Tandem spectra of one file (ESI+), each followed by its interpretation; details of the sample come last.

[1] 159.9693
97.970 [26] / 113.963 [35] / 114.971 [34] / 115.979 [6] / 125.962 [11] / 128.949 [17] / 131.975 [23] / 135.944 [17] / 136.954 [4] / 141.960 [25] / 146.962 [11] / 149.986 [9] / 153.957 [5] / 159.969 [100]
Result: Likely inorganic or metal-containing ion. (p = 0.80). Eluted at 14.9 min.

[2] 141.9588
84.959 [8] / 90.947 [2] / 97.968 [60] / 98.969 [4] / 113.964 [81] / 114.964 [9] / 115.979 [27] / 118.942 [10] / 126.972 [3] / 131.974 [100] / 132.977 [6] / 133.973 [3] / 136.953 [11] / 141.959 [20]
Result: Likely inorganic or metal-containing ion. (p = 0.80). Eluted at 14.9 min.

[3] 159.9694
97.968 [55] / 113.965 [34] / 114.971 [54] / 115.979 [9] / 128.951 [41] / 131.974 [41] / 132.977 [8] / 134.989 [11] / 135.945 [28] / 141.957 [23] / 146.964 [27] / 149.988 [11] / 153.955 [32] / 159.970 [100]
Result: Likely inorganic or metal-containing ion. (p = 0.80). Eluted at 14.9 min.

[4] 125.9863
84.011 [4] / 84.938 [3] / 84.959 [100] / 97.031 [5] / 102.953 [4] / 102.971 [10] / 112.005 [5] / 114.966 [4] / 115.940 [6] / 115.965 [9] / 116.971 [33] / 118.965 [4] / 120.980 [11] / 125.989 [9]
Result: Likely inorganic or metal-containing ion. (p = 0.80). Eluted at 14.9 min.

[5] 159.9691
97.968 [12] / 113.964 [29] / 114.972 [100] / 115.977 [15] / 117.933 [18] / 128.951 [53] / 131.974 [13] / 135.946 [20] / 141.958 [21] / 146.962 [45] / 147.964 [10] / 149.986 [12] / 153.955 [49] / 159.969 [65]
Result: Likely inorganic or metal-containing ion. (p = 0.80). Eluted at 14.9 min.

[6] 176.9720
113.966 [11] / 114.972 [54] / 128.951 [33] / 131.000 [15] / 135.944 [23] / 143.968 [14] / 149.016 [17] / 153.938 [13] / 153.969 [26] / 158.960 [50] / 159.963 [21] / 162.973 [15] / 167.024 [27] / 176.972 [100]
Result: Likely inorganic or metal-containing ion. (p = 0.65). Eluted at 14.9 min.

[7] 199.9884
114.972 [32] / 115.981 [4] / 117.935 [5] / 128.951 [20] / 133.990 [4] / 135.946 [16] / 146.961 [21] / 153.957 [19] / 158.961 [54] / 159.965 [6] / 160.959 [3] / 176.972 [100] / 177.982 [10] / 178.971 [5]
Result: Likely inorganic or metal-containing ion. (p = 0.80). Eluted at 14.9 min.

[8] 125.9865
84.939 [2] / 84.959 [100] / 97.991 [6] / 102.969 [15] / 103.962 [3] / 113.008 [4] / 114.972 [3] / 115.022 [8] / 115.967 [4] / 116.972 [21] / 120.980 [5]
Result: Likely inorganic or metal-containing ion. (p = 0.80). Eluted at 14.9 min.

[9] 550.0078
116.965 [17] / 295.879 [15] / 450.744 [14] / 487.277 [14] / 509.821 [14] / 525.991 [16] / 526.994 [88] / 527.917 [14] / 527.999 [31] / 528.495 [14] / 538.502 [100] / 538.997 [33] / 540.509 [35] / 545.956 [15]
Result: Likely inorganic or metal-containing ion. A better scan would help confirm this. (p = 0.71). Eluted at 15.0 min.

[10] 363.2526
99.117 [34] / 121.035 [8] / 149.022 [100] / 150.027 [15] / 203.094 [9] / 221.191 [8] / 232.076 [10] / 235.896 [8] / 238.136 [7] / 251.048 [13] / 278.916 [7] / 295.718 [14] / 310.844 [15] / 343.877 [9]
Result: Ion formula probably C22H35O4+. Eluted at 15.0 min.

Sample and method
Species: Mus musculus
MS platform: maXis
Preparation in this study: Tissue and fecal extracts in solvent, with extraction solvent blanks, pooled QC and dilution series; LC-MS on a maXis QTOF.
Treatment: saline control
Material: small intestine
Title: CalTech murine model autism study
